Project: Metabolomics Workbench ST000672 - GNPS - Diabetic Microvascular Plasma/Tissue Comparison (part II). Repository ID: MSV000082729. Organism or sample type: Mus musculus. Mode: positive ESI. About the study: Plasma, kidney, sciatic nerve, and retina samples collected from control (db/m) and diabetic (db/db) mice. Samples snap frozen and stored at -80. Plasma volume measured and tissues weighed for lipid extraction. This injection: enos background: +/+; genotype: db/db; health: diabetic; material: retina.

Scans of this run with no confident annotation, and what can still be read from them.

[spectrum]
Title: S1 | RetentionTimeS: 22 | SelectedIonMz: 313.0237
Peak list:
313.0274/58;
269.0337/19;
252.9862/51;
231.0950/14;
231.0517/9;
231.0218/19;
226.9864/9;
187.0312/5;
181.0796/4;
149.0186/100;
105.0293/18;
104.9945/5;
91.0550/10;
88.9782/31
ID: Mass differences fit CO2 to 269.0337. Low-mass fragments fit 91.0550 C7H7+.

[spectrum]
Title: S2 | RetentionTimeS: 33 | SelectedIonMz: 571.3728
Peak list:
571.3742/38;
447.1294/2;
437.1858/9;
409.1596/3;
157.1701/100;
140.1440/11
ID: Low-mass fragments fit 157.1701 C9H21N2+, 140.1440 C9H18N+. Ranked ion formulas (unconfirmed): C33H51N2O6+, score 0.10.

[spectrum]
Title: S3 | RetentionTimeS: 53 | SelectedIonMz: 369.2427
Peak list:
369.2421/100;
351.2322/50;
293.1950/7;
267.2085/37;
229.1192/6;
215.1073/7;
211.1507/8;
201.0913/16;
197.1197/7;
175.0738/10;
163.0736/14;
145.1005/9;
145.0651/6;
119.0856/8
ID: Tentative composition C24H33O3+. (p = 0.86).
Peak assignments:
119.0856 C9H11+
145.0651 C10H9O+
145.1005 C11H13+
201.0913 C13H13O2+
215.1073 C14H15O2+
351.2322 C24H31O2+ loss of H2O
369.2421 C24H33O3+ precursor
